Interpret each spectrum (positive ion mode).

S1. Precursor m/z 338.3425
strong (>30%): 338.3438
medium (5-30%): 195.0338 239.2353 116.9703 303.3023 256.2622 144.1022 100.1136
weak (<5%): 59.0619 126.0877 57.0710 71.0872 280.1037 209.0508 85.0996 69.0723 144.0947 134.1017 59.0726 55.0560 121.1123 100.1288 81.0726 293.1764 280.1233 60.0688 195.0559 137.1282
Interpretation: Best ion formula, uncertain: C22H44NO+. The call may need more than this one scan. Retention time: 337 s.

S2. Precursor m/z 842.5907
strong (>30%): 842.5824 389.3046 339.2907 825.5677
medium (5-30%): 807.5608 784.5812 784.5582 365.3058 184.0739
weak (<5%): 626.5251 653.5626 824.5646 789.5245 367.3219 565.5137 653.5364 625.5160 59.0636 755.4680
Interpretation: Precursor loses NH3 to 825.5677. Formula: undetermined. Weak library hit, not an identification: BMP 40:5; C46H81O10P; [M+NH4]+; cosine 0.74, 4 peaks. Retention time: 339 s.

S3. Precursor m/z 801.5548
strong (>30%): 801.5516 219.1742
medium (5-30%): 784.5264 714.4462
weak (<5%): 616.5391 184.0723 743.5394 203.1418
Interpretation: [M+NH4]+ of C48H69N3O6; best candidate, uncertain: Irganox 3114, CC(C)(C)c1cc(Cn2c(=O)n(Cc3cc(C(C)(C)C)c(O)c(C(C)(C)C)c3)c(=O)n(Cc3cc(C(C)(C)C)c(O)c(C(C)(C)C)c3)c2=O)cc(C(C)(C)C)c1O. Confidence 0.63. Retention time: 346 s.
Fragment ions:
- m/z 801.5516 precursor
- m/z 784.5264 C48H70N3O6+ (loss of NH3)
- m/z 714.4462 C43H60N3O6+ (loss of C5H13N)
- m/z 219.1742 C15H23O+
- m/z 184.0723 C7H10N3O3+
Ranked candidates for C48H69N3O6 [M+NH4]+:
- Irganox 3114, CC(C)(C)c1cc(Cn2c(=O)n(Cc3cc(C(C)(C)C)c(O)c(C(C)(C)C)c3)c(=O)n(Cc3cc(C(C)(C)C)c(O)c(C(C)(C)C)c3)c2=O)cc(C(C)(C)C)c1O, p=63%
- not listed, p=37%

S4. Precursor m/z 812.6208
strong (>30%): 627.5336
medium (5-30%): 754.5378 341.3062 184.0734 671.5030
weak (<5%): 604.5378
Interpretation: A weak lead: PC 38:3, C46H86NO8P, [M+H]+. Confidence 0.59. Retention time: 351 s.
Fragment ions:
- m/z 754.5378 C42H77NO8P+ (loss of C4H10)
- m/z 671.5030 C38H72O7P+
- m/z 627.5336 C41H71O4+
- m/z 341.3062 C21H41O3+
- m/z 184.0734 C5H15NO4P+

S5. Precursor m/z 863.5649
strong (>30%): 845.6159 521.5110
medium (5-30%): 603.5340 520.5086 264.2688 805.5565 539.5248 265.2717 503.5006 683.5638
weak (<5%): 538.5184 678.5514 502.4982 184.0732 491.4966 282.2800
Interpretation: Best ion formula, uncertain: C45H84O13P+. Retention time: 352 s.

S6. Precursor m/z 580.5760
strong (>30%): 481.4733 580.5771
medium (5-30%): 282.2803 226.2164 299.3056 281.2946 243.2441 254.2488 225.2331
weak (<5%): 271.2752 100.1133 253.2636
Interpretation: Formula candidates: C36H74N3O2+ (100% of fragment height). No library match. Retention time: 353 s.

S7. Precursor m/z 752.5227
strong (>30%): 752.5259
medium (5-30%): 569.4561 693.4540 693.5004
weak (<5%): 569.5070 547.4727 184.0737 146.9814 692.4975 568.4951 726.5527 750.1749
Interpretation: C40H76NNaO8P+; most likely C40H76NO8P as [M+Na]+. No structure assigned. Likely class: Glycerophospholipids. Confidence 0.94. Retention time: 366 s.
Fragment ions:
- m/z 752.5259 precursor
- m/z 692.4975 C38H72NNaO6P+ (loss of C2H4O2)
- m/z 146.9814 C2H5NaO4P+

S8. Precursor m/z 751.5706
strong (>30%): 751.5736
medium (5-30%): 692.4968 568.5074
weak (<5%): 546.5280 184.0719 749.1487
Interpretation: Probably SM 36:2;O2, C41H81N2O6P, as [M+Na]+. Confidence 0.89. Retention time: 369 s.
Fragment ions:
- m/z 751.5736 precursor
- m/z 692.4968 C38H72NNaO6P+ (loss of C3H9N)

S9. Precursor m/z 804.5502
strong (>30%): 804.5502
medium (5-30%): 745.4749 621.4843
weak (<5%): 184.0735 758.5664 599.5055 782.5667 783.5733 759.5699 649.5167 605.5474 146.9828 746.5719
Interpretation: C44H80NNaO8P+; most likely C44H80NO8P as [M+Na]+. No structure assigned. Likely class: Glycerophospholipids. Confidence 0.72. Retention time: 384 s.
Fragment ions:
- m/z 804.5502 precursor
- m/z 745.4749 C41H71NaO8P+ (loss of C3H9N)
- m/z 146.9828 C2H5NaO4P+

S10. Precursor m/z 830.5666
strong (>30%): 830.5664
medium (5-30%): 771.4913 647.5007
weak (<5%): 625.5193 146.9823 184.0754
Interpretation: C46H82NNaO8P+; most likely C46H82NO8P as [M+Na]+. No structure assigned. Confidence 0.75. Retention time: 390 s.
Fragment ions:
- m/z 830.5664 precursor
- m/z 771.4913 C43H73NaO8P+ (loss of C3H9N)
- m/z 146.9823 C2H5NaO4P+

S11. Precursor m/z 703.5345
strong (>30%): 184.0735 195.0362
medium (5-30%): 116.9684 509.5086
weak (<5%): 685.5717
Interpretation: Probably SM 33:2;O3, C38H75N2O7P, as [M+H]+. Confidence 0.82. Retention time: 394 s.
Fragment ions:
- m/z 184.0735 C5H15NO4P+

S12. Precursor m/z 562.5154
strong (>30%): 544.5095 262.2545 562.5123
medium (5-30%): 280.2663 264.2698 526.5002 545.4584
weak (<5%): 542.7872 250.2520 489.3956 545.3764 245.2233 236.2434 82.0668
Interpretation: Formula candidates: C36H68NO3+ (56% of fragment height). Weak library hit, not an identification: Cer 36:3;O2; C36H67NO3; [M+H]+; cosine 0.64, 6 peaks. Retention time: 399 s.

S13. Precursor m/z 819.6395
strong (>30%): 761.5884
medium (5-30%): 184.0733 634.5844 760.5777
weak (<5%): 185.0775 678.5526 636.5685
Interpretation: A weak lead: SM 43:6;O2, C48H87N2O6P, [M+H]+. Confidence 0.65. Retention time: 431 s.
Fragment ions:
- m/z 761.5884 C46H82O6P+ (loss of C2H6N2)
- m/z 184.0733 C5H15NO4P+

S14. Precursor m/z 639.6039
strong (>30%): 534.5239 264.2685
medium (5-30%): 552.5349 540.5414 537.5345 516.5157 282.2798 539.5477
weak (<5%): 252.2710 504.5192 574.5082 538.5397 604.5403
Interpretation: C39H79N2O4+; most likely C39H78N2O4 as [M+H]+. No structure assigned. Confidence 0.75. Retention time: 434 s.
Fragment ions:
- m/z 552.5349 C35H70NO3+ (loss of C4H9NO)
- m/z 540.5414 C37H68N2+•
- m/z 537.5345 C34H69N2O2+
- m/z 534.5239 C35H68NO2+
- m/z 282.2798 C18H36NO+
- m/z 264.2685 C18H34N+

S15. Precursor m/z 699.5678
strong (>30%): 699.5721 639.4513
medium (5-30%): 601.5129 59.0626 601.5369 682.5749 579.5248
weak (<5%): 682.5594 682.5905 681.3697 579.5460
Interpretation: Best ion formula, uncertain: C43H75N2O5+. Another ion of the same compound would help confirm this. Retention time: 443 s.

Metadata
Sample origin: Homo sapiens
Run details: strain: Huh-7; material: cultured liver cells; method: positive mode QTOF
Data set: Metabolomics Workbench ST000665 - GNPS - Nonalcoholic fatty liver disease (NAFLD) Studies
